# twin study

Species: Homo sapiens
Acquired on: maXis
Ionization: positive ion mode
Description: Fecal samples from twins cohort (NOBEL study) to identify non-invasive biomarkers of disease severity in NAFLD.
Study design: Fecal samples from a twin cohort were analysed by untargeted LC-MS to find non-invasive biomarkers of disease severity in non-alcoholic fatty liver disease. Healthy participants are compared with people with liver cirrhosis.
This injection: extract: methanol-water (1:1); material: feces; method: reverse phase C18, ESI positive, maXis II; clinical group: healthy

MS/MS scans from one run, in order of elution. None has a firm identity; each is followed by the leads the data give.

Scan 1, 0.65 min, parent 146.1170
- + (≤ 10 %): 100.0635, 105.0528, 114.0311, 118.0612, 130.0827
- ++ (10–30 %): 83.0835, 101.1152, 128.0506, 146.1145
- +++ (> 30 %): 100.1114 [C6H14N+]
Annotation?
The ion is C7H16NO2+. Likely class: Carboxylic acids and derivatives. A better scan would help confirm this.

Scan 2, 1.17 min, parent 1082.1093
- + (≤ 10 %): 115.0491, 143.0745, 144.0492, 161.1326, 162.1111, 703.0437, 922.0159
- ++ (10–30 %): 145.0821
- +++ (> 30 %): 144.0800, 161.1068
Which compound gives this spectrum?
By mass alone: 161.1068 C10H13N2+, 144.0800 C10H10N+.

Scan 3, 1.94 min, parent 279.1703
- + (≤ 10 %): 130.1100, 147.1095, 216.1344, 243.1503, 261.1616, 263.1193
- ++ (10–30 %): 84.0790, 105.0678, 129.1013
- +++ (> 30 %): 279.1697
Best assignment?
Ion formula probably C15H23N2O3+. A better scan would help confirm this.

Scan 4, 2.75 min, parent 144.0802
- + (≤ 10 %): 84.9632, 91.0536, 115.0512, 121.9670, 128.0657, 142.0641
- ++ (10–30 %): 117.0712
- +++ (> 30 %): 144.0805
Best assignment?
The ion is C10H10N+. Possibly formed in the source.

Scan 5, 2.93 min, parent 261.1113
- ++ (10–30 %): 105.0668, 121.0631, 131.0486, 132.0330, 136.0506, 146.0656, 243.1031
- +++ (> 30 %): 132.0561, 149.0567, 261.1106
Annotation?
C15H17O4+; most likely C15H16O4 as [M+H]+. No structure assigned.

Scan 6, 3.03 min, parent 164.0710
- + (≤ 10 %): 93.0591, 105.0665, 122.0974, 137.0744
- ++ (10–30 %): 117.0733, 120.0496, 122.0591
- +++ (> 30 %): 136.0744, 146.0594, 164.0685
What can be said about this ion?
Candidate ion formulas, none certain: C9H10NO2+, score 0.93. The first would be C9H9NO2 as [M+H]+. If C9H10NO2+: peaks explained: 146.0594 C9H8NO+, 136.0744 C8H10NO+, 122.0591 C7H8NO+. Neutral losses: H2O to 146.0594, C2H2O to 122.0591.

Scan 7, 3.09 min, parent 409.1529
- ++ (10–30 %): 126.0864, 149.0139 [C9H6Cl+], 170.0591 [C11H8NO+], 240.0629 [C8H15ClNO5+]
- +++ (> 30 %): 206.0352 [C11H9ClNO+], 208.0604 [C10H10NO4+], 238.0634 [C12H13ClNO2+], 294.0875 [C15H17ClNO3+], 377.1274 [C19H22ClN2O4+], 379.1266
Which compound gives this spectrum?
Likely amlodipine, CCOC(=O)C1=C(COCCN)NC(C)=C(C(=O)OC)C1c1ccccc1Cl (C20H25ClN2O5, [M+H]+).
Candidates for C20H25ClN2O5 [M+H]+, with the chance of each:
  amlodipine, CCOC(=O)C1=C(COCCN)NC(C)=C(C(=O)OC)C1c1ccccc1Cl: 0.81
  CCOC(=O)C1C(c2ccccc2Cl)C(C(=O)OC)=C(C)NC12COCCN2: 0.05
  not listed: 0.14

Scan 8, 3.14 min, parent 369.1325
- + (≤ 10 %): 149.1342, 203.0728, 236.1254
- ++ (10–30 %): 122.0365 [C7H6O2+•], 149.0604, 334.2385
- +++ (> 30 %): 117.0319, 137.0592 [C8H9O2+], 145.0268 [C9H5O2+], 177.0538 [C10H9O3+]
Best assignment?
[M+H]+ of C21H20O6; a weak lead is curcumin, COc1cc(C=CC(=O)CC(=O)C=Cc2ccc(O)c(OC)c2)ccc1O or something close to it.

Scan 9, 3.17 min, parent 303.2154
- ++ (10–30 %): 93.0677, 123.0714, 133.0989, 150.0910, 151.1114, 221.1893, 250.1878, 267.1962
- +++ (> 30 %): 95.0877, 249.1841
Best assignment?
Ion formula probably C16H31O5+. Some main peaks are unassigned, so the spectrum may be mixed.

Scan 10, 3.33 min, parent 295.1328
- + (≤ 10 %): 108.0495, 122.0671, 148.0819, 150.0624, 173.0579 [C11H9O2+]
- +++ (> 30 %): 107.0480 [C7H7O+], 121.0637 [C8H9O+], 147.0794 [C10H11O+], 149.0591 [C9H9O2+], 295.1336 [C19H19O3+ (precursor)]
Annotation?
C19H19O3+; most likely C19H18O3 as [M+H]+. No structure assigned.

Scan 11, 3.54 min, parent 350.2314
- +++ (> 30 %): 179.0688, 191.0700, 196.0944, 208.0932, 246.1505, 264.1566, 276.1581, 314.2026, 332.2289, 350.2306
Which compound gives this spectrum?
Ion formula probably C20H32NO4+. Some main peaks are unassigned, so the spectrum may be mixed.

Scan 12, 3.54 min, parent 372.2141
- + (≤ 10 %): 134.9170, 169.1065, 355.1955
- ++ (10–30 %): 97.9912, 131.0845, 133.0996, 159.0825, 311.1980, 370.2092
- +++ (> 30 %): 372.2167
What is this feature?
By mass alone: 131.0845 C10H11+.

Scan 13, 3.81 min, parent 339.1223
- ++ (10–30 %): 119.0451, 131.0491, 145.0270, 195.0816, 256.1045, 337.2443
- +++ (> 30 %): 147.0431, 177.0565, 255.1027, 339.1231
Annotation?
[M+H]+ of C20H18O5; a weak lead is Demethoxycurcumin, COc1cc(C=CC(=O)CC(=O)C=Cc2ccc(O)cc2)ccc1O or something close to it.

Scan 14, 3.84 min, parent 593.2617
- + (≤ 10 %): 184.0856, 191.1023, 202.9971, 211.1212, 326.1928, 338.1296, 411.3247
- ++ (10–30 %): 310.1402 [C17H21NNaO3+], 326.1308 [C23H18O2+•]
- +++ (> 30 %): 308.1261
Best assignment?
The ion is C34H38N2NaO6+. A better scan would help confirm this.

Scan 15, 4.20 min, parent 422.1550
- ++ (10–30 %): 227.1014, 254.1100 [C12H17FN3S+], 255.1117, 268.1197, 271.1370 [C14H23O3S+], 284.1609 [C13H22N3O4+], 342.1599, 344.1739 [C19H23FN3O2+]
- +++ (> 30 %): 270.1386 [C16H17FN3+], 422.1540 [C20H25FN3O4S+ (precursor)]
Which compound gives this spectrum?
Ion formula probably C20H25FN3O4S+.
Candidates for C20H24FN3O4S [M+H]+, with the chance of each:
  CC(C)c1nc(N(C)S(C)(=O)=O)nc(-c2ccc(F)cc2)c1C=CC1OCCO1: 0.14
  CCOC(=O)C=Cc1c(-c2ccc(F)cc2)nc(N(C)S(C)(=O)=O)nc1C(C)C: 0.05
  not listed: 0.81

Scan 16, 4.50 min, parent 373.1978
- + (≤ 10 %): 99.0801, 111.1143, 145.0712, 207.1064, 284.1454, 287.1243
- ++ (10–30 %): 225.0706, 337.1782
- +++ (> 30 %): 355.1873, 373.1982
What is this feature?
The ion is C20H30NaO5+.

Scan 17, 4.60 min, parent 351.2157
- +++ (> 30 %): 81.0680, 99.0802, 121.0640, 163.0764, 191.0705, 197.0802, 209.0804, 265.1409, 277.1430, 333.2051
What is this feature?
The ion is C20H31O5+. A better scan would help confirm this.

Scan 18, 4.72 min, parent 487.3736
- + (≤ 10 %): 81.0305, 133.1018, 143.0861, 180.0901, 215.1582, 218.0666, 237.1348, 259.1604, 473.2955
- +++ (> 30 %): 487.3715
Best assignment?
Ion formula probably C29H52NaO4+. This ion alone may not settle the call.

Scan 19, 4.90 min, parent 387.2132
- + (≤ 10 %): 93.0665, 285.1446 [C16H22NaO3+], 301.1420, 302.1487, 303.1570, 313.1422, 351.1954, 352.1985
- ++ (10–30 %): 369.2021 [C21H30NaO4+]
- +++ (> 30 %): 387.2138 [C21H32NaO5+ (precursor)]
What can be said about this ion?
Ion formula probably C21H32NaO5+. A better scan would help confirm this.

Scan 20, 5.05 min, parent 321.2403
- + (≤ 10 %): 91.0426, 93.0732, 122.0401, 139.0929, 167.1420 [C11H19O+], 229.1575
- ++ (10–30 %): 138.0902, 275.1170
- +++ (> 30 %): 121.0643 [C8H9O+], 321.2384 [C18H34NaO3+ (precursor)]
Identity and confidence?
C18H34NaO3+; most likely C18H34O3 as [M+Na]+. No structure assigned.
Candidates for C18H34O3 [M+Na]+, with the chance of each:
  FA 18:1+1O, CCCCCCCCC1OC1CCCCCCCC(=O)O: 0.14
  not listed: 0.86

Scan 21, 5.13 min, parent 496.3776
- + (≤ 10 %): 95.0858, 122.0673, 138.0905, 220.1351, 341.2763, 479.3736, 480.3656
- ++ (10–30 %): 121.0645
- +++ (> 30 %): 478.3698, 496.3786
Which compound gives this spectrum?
C32H50NO3+; most likely C32H49NO3 as [M+H]+. No structure assigned.

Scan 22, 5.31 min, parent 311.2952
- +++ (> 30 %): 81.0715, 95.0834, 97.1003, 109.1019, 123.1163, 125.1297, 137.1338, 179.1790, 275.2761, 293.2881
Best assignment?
By mass alone: 123.1163 C9H15+, 97.1003 C7H13+.

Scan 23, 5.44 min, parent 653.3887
- + (≤ 10 %): 109.0750, 216.0955, 317.1167 [C21H17O3+], 361.1412, 426.2102, 527.2463 [C24H40NaO11+], 567.2764 [C27H44NaO11+], 596.3895
- ++ (10–30 %): 595.3828
- +++ (> 30 %): 653.3896 [C33H58NaO11+ (precursor)]
What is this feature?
Ion formula probably C33H58NaO11+. This ion alone may not settle the call.

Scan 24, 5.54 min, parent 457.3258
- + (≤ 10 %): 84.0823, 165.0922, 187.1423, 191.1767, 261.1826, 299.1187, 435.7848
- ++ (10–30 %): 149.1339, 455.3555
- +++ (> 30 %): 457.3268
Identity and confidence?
Not annotated.

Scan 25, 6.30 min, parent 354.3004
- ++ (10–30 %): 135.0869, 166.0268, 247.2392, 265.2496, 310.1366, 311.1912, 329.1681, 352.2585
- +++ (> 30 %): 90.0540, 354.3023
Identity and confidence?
Ion formula probably C21H40NO3+. Some main peaks are unassigned, so the spectrum may be mixed.

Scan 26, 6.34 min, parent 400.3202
- + (≤ 10 %): 122.0632, 136.0771, 139.0978, 206.1160 [C12H16NO2+], 245.2281, 357.2689, 398.2932
- ++ (10–30 %): 121.0635 [C8H9O+], 138.0909 [C8H12NO+]
- +++ (> 30 %): 400.3207 [C26H42NO2+ (precursor)]
What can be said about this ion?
C26H42NO2+; most likely C26H41NO2 as [M+H]+. No structure assigned.

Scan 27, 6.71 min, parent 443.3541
- + (≤ 10 %): 94.0696, 161.1306, 203.1023, 205.1099, 428.3548
- ++ (10–30 %): 131.0840 [C10H11+], 163.1117 [C11H15O+], 427.3577
- +++ (> 30 %): 149.0950 [C10H13O+], 165.0916
Annotation?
Ion formula probably C29H47O3+. A better scan would help confirm this.

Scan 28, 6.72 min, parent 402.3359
- + (≤ 10 %): 77.0394, 83.0831, 91.0504, 103.0563, 247.2365
- ++ (10–30 %): 93.0674, 122.0657
- +++ (> 30 %): 121.0637 [C8H9O+], 138.0905 [C8H12NO+], 402.3358 [C26H44NO2+ (precursor)]
What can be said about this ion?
C26H44NO2+; most likely C26H43NO2 as [M+H]+. No structure assigned. A better scan would help confirm this.

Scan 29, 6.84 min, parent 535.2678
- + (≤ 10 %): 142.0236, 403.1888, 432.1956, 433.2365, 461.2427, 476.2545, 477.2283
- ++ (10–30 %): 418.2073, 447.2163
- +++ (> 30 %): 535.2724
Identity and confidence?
Not annotated.

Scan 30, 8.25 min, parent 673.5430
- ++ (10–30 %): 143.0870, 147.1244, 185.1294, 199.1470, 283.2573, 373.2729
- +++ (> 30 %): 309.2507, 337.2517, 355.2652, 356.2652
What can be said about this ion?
Ion formula probably C42H73O6+.

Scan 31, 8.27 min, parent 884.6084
- + (≤ 10 %): 86.0932, 266.2702, 365.1059, 389.1904, 556.5070, 722.5485 [C40H77NNaO8+], 723.5571 [C39H79O11+], 881.6057, 882.6028
- +++ (> 30 %): 884.6044 [C46H87NNaO13+ (precursor)]
Best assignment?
Ion formula probably C46H87NNaO13+.

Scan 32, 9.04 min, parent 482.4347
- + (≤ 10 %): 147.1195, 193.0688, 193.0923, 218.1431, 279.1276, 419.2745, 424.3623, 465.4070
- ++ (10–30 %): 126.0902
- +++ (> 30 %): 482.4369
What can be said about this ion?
Neutral losses: NH3 to 465.4070.

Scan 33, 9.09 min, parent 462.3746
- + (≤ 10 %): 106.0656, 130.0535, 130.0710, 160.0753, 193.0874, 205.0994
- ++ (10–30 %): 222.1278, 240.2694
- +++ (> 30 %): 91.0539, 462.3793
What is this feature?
Candidate ion formulas, none certain: C32H48NO+, score 0.26. By mass alone: 106.0656 C7H8N+, 91.0539 C7H7+. Often a marker: 91.0539 (benzyl or tropylium); isomers are possible.

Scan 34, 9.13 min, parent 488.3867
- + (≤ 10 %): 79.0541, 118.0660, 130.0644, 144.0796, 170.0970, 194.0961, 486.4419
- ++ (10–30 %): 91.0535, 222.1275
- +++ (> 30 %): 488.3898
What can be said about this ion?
By mass alone: 144.0796 C10H10N+, 130.0644 C9H8N+, 91.0535 C7H7+, 79.0541 C6H7+. Often a marker: 130.0644 (indole methylene), 91.0535 (benzyl or tropylium); isomers are possible.
